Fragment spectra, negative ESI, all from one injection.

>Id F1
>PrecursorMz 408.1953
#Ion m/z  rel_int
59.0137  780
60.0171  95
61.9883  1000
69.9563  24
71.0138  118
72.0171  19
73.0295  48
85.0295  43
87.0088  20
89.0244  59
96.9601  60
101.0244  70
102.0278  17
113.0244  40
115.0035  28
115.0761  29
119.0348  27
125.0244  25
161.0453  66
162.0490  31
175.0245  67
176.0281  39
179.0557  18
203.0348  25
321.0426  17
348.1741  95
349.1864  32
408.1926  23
Best ion formula, uncertain: C22H31ClNO4-. Energy setting: 27.5.
Peak formulas, by exact mass: m/z 59.0137 C2H3O2-; m/z 71.0138 C3H3O2-; m/z 73.0295 C3H5O2-; m/z 85.0295 C4H5O2-; m/z 89.0244 C3H5O3-; m/z 101.0244 C4H5O3-; m/z 113.0244 C5H5O3-; m/z 348.1741 C20H27ClNO2- (C2H4O2 lost); m/z 408.1926 precursor

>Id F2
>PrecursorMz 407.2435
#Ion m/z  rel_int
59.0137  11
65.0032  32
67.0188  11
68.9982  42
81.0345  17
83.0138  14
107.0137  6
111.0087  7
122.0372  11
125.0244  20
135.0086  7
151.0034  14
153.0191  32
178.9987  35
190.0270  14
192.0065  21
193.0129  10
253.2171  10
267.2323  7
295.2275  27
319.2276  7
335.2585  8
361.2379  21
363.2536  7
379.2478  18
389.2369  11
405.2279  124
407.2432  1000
The ion is C23H35O6-. Energy setting: 27.5.
Peak formulas, by exact mass: m/z 59.0137 C2H3O2-; m/z 65.0032 C4HO-; m/z 67.0188 C4H3O-; m/z 68.9982 C3HO2-; m/z 81.0345 C5H5O-; m/z 83.0138 C4H3O2-; m/z 111.0087 C5H3O3-; m/z 125.0244 C6H5O3-; m/z 153.0191 C7H5O4-; m/z 190.0270 C10H6O4-•; m/z 253.2171 C16H29O2-; m/z 267.2323 C17H31O2-; m/z 295.2275 C18H31O3-; m/z 319.2276 C20H31O3- (C3H4O3 lost); m/z 335.2585 C21H35O3- (C2O3 lost); m/z 361.2379 C22H33O4- (CH2O2 lost); m/z 363.2536 C22H35O4- (CO2 lost); m/z 407.2432 precursor

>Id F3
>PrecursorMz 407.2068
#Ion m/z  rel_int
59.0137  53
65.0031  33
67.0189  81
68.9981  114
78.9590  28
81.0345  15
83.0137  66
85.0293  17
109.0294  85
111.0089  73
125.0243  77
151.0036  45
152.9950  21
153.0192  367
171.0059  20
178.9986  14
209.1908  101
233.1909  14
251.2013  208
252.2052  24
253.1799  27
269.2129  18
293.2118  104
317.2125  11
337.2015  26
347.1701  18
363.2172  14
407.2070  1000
Best ion formula, uncertain: C22H31O7-. Energy setting: 27.5.
Peak formulas, by exact mass: m/z 59.0137 C2H3O2-; m/z 65.0031 C4HO-; m/z 67.0189 C4H3O-; m/z 68.9981 C3HO2-; m/z 81.0345 C5H5O-; m/z 83.0137 C4H3O2-; m/z 85.0293 C4H5O2-; m/z 109.0294 C6H5O2-; m/z 111.0089 C5H3O3-; m/z 125.0243 C6H5O3-; m/z 153.0192 C7H5O4-; m/z 209.1908 C14H25O-; m/z 251.2013 C16H27O2-; m/z 293.2118 C18H29O3-; m/z 337.2015 C19H29O5- (C3H2O2 lost); m/z 407.2070 precursor

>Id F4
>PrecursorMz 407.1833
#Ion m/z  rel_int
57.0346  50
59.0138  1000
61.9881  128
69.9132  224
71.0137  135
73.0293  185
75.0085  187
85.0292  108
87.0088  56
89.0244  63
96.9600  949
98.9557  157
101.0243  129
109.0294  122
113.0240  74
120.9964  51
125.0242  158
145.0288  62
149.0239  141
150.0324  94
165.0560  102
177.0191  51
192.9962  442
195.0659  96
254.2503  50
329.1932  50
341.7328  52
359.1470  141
Best ion formula, uncertain: C20H27N2O7-. Energy setting: 27.5.
Peak formulas, by exact mass: m/z 57.0346 C3H5O-; m/z 59.0138 C2H3O2-; m/z 71.0137 C3H3O2-; m/z 73.0293 C3H5O2-; m/z 75.0085 C2H3O3-; m/z 85.0292 C4H5O2-; m/z 87.0088 C3H3O3-; m/z 89.0244 C3H5O3-; m/z 101.0243 C4H5O3-; m/z 109.0294 C6H5O2-; m/z 113.0240 C5H5O3-; m/z 125.0242 C6H5O3-; m/z 145.0288 C9H5O2-; m/z 149.0239 C8H5O3-; m/z 165.0560 C9H9O3-; m/z 177.0191 C9H5O4-; m/z 195.0659 C10H11O4-

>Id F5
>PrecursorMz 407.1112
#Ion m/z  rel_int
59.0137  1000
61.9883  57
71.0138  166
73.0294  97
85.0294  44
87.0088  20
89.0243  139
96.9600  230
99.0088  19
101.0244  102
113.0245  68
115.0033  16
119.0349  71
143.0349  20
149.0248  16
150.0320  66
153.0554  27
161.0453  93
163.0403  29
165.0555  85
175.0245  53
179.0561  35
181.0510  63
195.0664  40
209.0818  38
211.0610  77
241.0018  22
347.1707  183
Small ions: 113.0245 C5H5O3-, 101.0244 C4H5O3-, 89.0243 C3H5O3-, 73.0294 C3H5O2-, 71.0138 C3H3O2-, 59.0137 C2H3O2-. Formula candidates: C18H19N2O9- (86% of fragment height). Energy setting: 27.5.

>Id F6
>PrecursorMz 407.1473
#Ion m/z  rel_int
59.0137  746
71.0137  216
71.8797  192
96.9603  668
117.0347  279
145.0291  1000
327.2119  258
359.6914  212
Small ions: 71.0137 C3H3O2-, 59.0137 C2H3O2-. Energy setting: 27.5.

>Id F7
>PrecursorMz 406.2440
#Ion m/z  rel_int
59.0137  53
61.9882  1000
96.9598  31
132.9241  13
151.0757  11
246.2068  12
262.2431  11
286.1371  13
Small ions: 59.0137 C2H3O2-. Formula candidates: C19H36NO8- (69% of fragment height). Energy setting: 27.5.

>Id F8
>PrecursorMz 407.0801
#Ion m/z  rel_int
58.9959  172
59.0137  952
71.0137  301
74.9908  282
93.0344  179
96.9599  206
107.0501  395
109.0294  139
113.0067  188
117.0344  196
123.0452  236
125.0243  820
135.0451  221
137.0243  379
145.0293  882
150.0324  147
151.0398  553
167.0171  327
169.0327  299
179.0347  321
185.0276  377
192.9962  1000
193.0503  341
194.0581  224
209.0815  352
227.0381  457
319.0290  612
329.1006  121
Formula candidates: C19H19O8S- (100% of fragment height). Top candidate: [M-H]- of C19H20O8S. If C19H19O8S-: assigned ions: 319.0290 C15H11O6S-, 227.0381 C10H11O4S-, 209.0815 C11H13O4-, 193.0503 C10H9O4-, 192.9962 C9H5O3S-, 185.0276 C8H9O3S-, 179.0347 C9H7O4-, 169.0327 C8H9O2S-, 167.0171 C8H7O2S-, 151.0398 C8H7O3-, 145.0293 C9H5O2-, 137.0243 C7H5O3-, 135.0451 C8H7O2-, 125.0243 C6H5O3-, 123.0452 C7H7O2-, 117.0344 C8H5O-, 113.0067 C5H5OS-, 109.0294 C6H5O2-, 107.0501 C7H7O-, 96.9599 HO4S-, 93.0344 C6H5O-, 74.9908 C2H3OS-, 71.0137 C3H3O2-, 59.0137 C2H3O2-, 58.9959 C2H3S-. Energy setting: 27.5.

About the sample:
Organism listed for the study: Salix chienii
Mass spectrometer: Q Exactive
Project: Reference metabolome of Salix chienii, several tissues, redundant spectra removed
